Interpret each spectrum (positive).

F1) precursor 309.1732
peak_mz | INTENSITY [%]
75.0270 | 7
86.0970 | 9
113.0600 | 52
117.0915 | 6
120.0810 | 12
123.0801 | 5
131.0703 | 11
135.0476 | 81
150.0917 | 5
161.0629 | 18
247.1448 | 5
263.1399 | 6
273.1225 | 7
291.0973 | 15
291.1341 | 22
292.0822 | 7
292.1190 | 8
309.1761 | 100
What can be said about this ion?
Low-mass fragments fit 150.0917 C9H12NO+, 131.0703 C6H11O3+, 120.0810 C8H10N+, 117.0915 C6H13O2+, 86.0970 C5H12N+. RT = 3.0 min

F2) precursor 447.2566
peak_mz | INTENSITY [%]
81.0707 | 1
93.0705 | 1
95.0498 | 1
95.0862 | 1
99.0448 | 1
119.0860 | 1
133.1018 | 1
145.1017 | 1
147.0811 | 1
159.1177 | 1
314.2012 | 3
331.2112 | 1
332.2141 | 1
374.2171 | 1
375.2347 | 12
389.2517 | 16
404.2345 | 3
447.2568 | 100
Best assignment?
Ion formula probably C20H40NaO9+. This ion alone may not settle the call. RT = 6.6 min

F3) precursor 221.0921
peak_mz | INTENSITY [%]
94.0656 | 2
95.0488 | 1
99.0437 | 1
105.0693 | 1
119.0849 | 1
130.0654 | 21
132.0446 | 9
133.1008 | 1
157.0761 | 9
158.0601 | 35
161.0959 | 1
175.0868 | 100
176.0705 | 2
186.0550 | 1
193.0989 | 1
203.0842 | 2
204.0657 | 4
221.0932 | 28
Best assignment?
[M+H]+ of C11H12N2O3; best candidate, uncertain: Oxindolylalanine, NC(CC1C(=O)Nc2ccccc21)C(=O)O. Class: Indoles and derivatives. Estimated probability 0.64. RT = 1.3 min.
Structure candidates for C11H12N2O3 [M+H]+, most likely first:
  Oxindolylalanine, NC(CC1C(=O)Nc2ccccc21)C(=O)O 0.64
  O=C(O)C1CC2c3ccccc3NOC2N1 0.04
  2-(3-amino-2-oxo-3,4-dihydro-1H-quinolin-4-yl)acetic acid, NC1C(=O)Nc2ccccc2C1CC(=O)O 0.04
  O=C(O)C1CC2(O)c3ccccc3NC2N1 0.03
  not listed 0.25
Annotated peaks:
  130.0654 = C9H8N+
  132.0446 = C8H6NO+
  157.0761 = C10H9N2+
  158.0601 = C10H8NO+
  175.0868 = C10H11N2O+
  221.0932 = C11H13N2O3+ (precursor)

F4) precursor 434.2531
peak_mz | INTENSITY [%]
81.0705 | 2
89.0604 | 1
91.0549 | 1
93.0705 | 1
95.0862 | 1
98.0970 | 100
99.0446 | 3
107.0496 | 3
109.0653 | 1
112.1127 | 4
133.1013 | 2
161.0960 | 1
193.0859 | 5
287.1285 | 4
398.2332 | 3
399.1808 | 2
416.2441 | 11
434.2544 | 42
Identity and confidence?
Ion formula probably C24H36NO6+. This scan alone may not settle the call. Estimated probability 0.90. RT = 7.2 min.
Annotated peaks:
  98.0970 = C6H12N+
  193.0859 = C11H13O3+
  287.1285 = C17H19O4+
  416.2441 = C24H34NO5+
  434.2544 = C24H36NO6+ (precursor)

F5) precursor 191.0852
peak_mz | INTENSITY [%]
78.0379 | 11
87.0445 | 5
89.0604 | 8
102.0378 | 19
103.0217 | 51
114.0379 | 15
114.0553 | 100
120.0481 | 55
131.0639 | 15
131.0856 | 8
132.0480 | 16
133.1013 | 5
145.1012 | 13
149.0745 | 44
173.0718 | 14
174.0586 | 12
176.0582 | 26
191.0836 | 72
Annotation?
Mass differences fit NH3 to 174.0586, C2H2O to 149.0745, C2H4O2 to 131.0639. Tentative formulas, best first: C7H15N2O2S+, score 0.87. The first would be C7H14N2O2S as [M+H]+. Under C7H15N2O2S+: fragments: 174.0586 C7H12NO2S+, 149.0745 C5H13N2OS+, 132.0480 C5H10NOS+, 131.0639 C5H11N2S+, 120.0481 C4H10NOS+, 114.0553 C5H8NO2+, 114.0379 C5H8NS+, 103.0217 C4H7OS+, 102.0378 C4H8NS+, 87.0445 C4H7O2+, 78.0379 C2H8NS+. RT = 3.7 min

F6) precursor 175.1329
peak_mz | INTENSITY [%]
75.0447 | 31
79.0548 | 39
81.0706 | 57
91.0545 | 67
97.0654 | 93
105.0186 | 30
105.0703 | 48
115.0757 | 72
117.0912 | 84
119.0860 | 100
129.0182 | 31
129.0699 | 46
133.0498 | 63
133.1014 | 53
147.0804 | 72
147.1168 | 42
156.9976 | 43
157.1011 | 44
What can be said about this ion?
C9H19O3+; most likely C9H18O3 as [M+H]+. No structure assigned. RT = 4.5 min

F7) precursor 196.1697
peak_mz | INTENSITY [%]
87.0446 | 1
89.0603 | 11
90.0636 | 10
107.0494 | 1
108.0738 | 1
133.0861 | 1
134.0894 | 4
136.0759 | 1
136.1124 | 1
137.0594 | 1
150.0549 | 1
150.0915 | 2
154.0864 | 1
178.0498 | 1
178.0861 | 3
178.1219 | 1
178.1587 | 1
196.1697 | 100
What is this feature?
Low-mass fragments fit 136.1124 C9H14N+. RT = 1.6 min

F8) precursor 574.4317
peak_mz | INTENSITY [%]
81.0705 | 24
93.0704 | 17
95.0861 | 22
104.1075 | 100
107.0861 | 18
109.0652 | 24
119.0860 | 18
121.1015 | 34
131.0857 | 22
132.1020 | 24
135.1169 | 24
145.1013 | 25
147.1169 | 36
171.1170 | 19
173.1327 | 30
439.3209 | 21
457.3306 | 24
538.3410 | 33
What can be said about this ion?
Low-mass fragments fit 173.1327 C13H17+, 171.1170 C13H15+, 147.1169 C11H15+, 145.1013 C11H13+, 135.1169 C10H15+, 132.1020 C6H14NO2+, 131.0857 C10H11+, 121.1015 C9H13+, 119.0860 C9H11+, 109.0652 C7H9O+, 107.0861 C8H11+, 104.1075 C5H14NO+, 95.0861 C7H11+, 93.0704 C7H9+, 81.0705 C6H9+. RT = 7.9 min

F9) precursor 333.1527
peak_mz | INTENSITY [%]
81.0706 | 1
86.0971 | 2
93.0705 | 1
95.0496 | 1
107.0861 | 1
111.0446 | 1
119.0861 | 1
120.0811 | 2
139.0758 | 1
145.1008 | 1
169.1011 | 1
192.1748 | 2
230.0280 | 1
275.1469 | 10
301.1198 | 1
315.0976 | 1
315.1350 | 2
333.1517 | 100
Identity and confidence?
Low-mass fragments fit 169.1011 C13H13+, 139.0758 C8H11O2+, 120.0811 C8H10N+, 119.0861 C9H11+, 111.0446 C6H7O2+, 107.0861 C8H11+, 95.0496 C6H7O+, 93.0705 C7H9+, 86.0971 C5H12N+. RT = 3.7 min

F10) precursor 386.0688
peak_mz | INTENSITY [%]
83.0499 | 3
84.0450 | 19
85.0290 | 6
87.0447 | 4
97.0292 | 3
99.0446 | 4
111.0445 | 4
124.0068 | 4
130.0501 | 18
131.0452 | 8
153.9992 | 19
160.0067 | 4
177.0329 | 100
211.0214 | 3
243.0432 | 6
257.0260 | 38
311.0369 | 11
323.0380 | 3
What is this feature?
Mass differences fit C2H5NO2 to 311.0369, C5H7NO3 to 257.0260. Tentative formulas, best first: C11H20N3O8S2+, score 0.58. The first would be C11H19N3O8S2 as [M+H]+. Under C11H20N3O8S2+: assigned ions: 311.0369 C9H15N2O6S2+, 257.0260 C6H13N2O5S2+, 243.0432 C9H11N2O4S+, 177.0329 C5H9N2O3S+, 131.0452 C4H7N2O3+, 130.0501 C5H8NO3+, 111.0445 C6H7O2+, 85.0290 C4H5O2+, 84.0450 C4H6NO+. RT = 1.0 min

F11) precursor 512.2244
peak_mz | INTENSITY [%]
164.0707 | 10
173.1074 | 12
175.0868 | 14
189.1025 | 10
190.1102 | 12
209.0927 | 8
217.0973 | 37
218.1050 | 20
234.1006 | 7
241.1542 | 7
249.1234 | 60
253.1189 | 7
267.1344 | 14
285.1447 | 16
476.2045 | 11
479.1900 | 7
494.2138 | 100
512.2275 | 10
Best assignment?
Mass differences fit H2O to 494.2138, 2 H2O to 476.2045. Low-mass fragments fit 173.1074 C11H13N2+. Tentative formulas, best first: C23H34N3O10+, score 0.27. RT = 2.3 min

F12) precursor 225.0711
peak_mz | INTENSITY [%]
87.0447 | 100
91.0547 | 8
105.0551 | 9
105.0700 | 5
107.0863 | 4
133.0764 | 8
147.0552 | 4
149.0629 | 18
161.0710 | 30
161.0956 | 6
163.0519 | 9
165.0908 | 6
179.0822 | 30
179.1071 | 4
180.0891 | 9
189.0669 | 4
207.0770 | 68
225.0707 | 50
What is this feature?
Low-mass fragments fit 161.0710 C9H9N2O+, 133.0764 C8H9N2+, 91.0547 C7H7+, 87.0447 C4H7O2+. RT = 2.9 min

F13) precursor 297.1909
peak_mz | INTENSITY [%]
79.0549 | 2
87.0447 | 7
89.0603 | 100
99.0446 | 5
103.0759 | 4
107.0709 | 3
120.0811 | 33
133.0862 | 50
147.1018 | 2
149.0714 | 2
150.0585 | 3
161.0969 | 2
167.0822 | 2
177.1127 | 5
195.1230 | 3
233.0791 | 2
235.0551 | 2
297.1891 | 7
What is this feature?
Low-mass fragments fit 133.0862 C6H13O3+, 120.0811 C8H10N+, 89.0603 C4H9O2+, 87.0447 C4H7O2+. RT = 3.4 min

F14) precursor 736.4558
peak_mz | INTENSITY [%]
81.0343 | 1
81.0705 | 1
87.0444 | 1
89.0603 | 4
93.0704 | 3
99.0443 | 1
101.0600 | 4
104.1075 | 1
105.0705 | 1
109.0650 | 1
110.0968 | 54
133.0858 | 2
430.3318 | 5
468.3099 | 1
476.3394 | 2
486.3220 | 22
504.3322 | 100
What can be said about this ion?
Low-mass fragments fit 110.0968 C7H12N+. Tentative formulas, best first: C40H67NO9P+, score 0.28. RT = 7.2 min

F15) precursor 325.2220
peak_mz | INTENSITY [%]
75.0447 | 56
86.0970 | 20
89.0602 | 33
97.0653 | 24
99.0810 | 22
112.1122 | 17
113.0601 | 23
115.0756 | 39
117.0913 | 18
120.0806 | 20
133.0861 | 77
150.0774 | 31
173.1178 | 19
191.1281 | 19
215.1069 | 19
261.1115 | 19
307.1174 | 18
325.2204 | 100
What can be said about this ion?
Low-mass fragments fit 133.0861 C6H13O3+, 120.0806 C8H10N+, 117.0913 C6H13O2+, 115.0756 C6H11O2+, 113.0601 C6H9O2+, 112.1122 C7H14N+, 99.0810 C6H11O+, 97.0653 C6H9O+, 89.0602 C4H9O2+, 86.0970 C5H12N+. RT = 4.4 min

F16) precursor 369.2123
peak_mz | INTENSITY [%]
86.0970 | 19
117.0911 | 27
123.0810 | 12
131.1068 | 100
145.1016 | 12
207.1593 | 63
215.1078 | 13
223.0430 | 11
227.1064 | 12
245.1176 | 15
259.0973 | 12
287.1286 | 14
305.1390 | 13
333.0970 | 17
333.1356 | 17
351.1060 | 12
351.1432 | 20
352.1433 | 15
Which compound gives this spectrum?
Mass differences fit C6H10O5 to 207.1593. Low-mass fragments fit 145.1016 C11H13+, 131.1068 C7H15O2+, 123.0810 C8H11O+, 117.0911 C6H13O2+, 86.0970 C5H12N+. RT = 3.9 min

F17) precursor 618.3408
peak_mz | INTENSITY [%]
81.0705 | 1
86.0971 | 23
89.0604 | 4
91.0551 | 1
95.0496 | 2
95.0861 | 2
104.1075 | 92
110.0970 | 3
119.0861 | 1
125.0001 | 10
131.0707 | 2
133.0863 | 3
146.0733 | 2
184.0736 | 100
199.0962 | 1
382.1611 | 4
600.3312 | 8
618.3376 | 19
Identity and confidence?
C30H53NO10P+; most likely C30H52NO10P as [M+H]+. No structure assigned. Class: Glycerophospholipids. Estimated probability 0.74. RT = 8.2 min.
Annotated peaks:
  86.0971 = C5H12N+
  89.0604 = C4H9O2+
  104.1075 = C5H14NO+
  125.0001 = C2H6O4P+
  184.0736 = C5H15NO4P+
  600.3312 = C30H51NO9P+
  618.3376 = C30H53NO10P+ (precursor)

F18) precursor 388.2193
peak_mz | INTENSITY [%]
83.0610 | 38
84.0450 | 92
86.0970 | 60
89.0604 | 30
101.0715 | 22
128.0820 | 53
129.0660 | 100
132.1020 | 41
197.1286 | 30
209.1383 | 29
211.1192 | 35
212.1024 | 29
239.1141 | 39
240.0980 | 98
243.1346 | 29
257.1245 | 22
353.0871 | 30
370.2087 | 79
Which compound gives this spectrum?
[M+H]+ of C16H29N5O6; a weak lead is Gln-Gln-Ile, CCC(C)C(NC(=O)C(CCC(N)=O)NC(=O)C(N)CCC(N)=O)C(=O)O or something close to it. Estimated probability 0.50. RT = 2.2 min.
Structure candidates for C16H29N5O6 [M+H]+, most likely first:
  Gln-Gln-Leu, CC(C)CC(NC(=O)C(CCC(N)=O)NC(=O)C(N)CCC(N)=O)C(=O)O 0.28
  Gln-Gln-Ile, CCC(C)C(NC(=O)C(CCC(N)=O)NC(=O)C(N)CCC(N)=O)C(=O)O 0.15
  not listed 0.57
Annotated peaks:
  83.0610 = C4H7N2+
  84.0450 = C4H6NO+
  86.0970 = C5H12N+
  89.0604 = C4H9O2+
  101.0715 = C4H9N2O+
  128.0820 = C5H10N3O+
  129.0660 = C5H9N2O2+
  132.1020 = C6H14NO2+
  197.1286 = C10H17N2O2+
  209.1383 = C9H21O5+
  211.1192 = C9H15N4O2+
  239.1141 = C10H15N4O3+
  240.0980 = C10H14N3O4+
  243.1346 = C11H19N2O4+
  257.1245 = C10H17N4O4+
  370.2087 = C16H28N5O5+

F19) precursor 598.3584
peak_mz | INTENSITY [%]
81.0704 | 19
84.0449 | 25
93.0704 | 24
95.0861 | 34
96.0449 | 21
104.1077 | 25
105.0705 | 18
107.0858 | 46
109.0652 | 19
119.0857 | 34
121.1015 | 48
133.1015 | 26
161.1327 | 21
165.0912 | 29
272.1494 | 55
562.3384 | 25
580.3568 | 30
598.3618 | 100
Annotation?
Ion formula probably C31H52NO10+. Estimated probability 0.82. RT = 6.4 min.
Annotated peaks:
  81.0704 = C6H9+
  84.0449 = C4H6NO+
  93.0704 = C7H9+
  95.0861 = C7H11+
  96.0449 = C5H6NO+
  104.1077 = C5H14NO+
  105.0705 = C8H9+
  107.0858 = C8H11+
  109.0652 = C7H9O+
  119.0857 = C9H11+
  121.1015 = C9H13+
  133.1015 = C10H13+
  161.1327 = C12H17+
  165.0912 = C10H13O2+
  272.1494 = C13H22NO5+
  562.3384 = C31H48NO8+
  598.3618 = C31H52NO10+ (precursor)

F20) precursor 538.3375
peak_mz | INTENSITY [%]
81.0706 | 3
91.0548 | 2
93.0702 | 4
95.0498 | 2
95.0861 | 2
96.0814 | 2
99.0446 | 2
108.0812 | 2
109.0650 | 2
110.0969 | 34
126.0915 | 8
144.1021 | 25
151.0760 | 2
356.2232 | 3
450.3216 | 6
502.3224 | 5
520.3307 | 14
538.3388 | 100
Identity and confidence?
[M+H]+ of C29H47NO8; a weak lead is Sabadine, CC(=O)OC1CCC2(C)C(CCC3C2CC2(O)C4CN5CC(C)CCC5C(C)(O)C4(O)C(O)CC32O)C1O or something close to it. Estimated probability 0.51. RT = 6.3 min.
Structure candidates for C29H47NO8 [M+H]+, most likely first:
  Sabadine, CC(=O)OC1CCC2(C)C(CCC3C2CC2(O)C4CN5CC(C)CCC5C(C)(O)C4(O)C(O)CC32O)C1O 0.34
  not listed 0.66
Annotated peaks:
  81.0706 = C6H9+
  91.0548 = C7H7+
  93.0702 = C7H9+
  95.0498 = C6H7O+
  95.0861 = C7H11+
  96.0814 = C6H10N+
  99.0446 = C5H7O2+
  108.0812 = C7H10N+
  109.0650 = C7H9O+
  110.0969 = C7H12N+
  126.0915 = C7H12NO+
  144.1021 = C7H14NO2+
  151.0760 = C9H11O2+
  450.3216 = C26H44NO5+
  538.3388 = C29H48NO8+ (precursor)

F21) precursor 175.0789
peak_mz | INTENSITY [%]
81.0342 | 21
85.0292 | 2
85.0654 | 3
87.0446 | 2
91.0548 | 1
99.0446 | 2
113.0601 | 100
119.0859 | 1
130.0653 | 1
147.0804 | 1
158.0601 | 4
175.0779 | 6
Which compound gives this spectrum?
Ion formula probably C8H15O2S+. Estimated probability 0.65. RT = 1.1 min.
Annotated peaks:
  81.0342 = C5H5O+
  113.0601 = C6H9O2+
  175.0779 = C8H15O2S+ (precursor)

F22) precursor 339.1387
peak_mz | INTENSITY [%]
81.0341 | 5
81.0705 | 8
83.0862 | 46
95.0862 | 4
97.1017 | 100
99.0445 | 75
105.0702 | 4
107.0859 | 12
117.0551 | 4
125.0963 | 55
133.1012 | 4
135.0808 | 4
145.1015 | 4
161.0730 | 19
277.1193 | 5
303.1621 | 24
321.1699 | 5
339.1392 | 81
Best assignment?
Mass differences fit HCl to 303.1621. Low-mass fragments fit 125.0963 C8H13O+, 107.0859 C8H11+, 99.0445 C5H7O2+, 97.1017 C7H13+, 83.0862 C6H11+, 81.0705 C6H9+. Tentative formulas, best first: C24H19O2+, score 0.30. RT = 6.3 min

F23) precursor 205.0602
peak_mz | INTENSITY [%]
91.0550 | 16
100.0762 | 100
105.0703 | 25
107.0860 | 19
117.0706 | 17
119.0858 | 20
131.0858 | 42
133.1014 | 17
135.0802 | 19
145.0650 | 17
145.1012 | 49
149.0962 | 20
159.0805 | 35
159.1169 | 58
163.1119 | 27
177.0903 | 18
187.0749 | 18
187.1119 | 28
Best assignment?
Ion formula C6H15NaO4P+; adduct and structure open. This ion alone may not settle the call. Some main peaks are unassigned, so the spectrum may be mixed. RT = 5.3 min

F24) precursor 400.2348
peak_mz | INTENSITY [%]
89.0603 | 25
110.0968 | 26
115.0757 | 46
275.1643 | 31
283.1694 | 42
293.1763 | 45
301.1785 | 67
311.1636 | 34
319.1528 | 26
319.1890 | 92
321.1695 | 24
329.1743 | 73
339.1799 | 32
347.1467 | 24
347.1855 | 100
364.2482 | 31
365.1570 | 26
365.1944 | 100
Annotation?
Ion formula C20H34NO7+; adduct and structure open. Estimated probability 0.99. RT = 5.9 min.
Annotated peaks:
  89.0603 = C4H9O2+
  115.0757 = C6H11O2+
  275.1643 = C17H23O3+
  283.1694 = C19H23O2+
  293.1763 = C17H25O4+
  321.1695 = C18H25O5+
  347.1855 = C20H27O5+

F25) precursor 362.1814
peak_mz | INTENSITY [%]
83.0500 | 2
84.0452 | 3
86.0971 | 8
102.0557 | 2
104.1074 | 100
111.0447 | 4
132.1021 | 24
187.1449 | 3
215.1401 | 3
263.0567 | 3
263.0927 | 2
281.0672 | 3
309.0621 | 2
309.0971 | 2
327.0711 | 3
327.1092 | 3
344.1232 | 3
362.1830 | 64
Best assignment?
Low-mass fragments fit 132.1021 C6H14NO2+, 104.1074 C5H14NO+, 86.0971 C5H12N+. Tentative formulas, best first: C16H28NO8+, score 0.66. RT = 1.1 min

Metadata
Source given for the study: environmental samples
Instrument: Q Exactive
Study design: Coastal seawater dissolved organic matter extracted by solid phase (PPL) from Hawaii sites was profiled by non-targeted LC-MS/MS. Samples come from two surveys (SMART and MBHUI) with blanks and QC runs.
Preparation in this study: Seawater dissolved organic matter extracted on PPL solid-phase cartridges; analysed by LC-MS/MS on a Q Exactive.
Extract: PPL solid phase extraction
Setting: coastal survey (SMART)
Material: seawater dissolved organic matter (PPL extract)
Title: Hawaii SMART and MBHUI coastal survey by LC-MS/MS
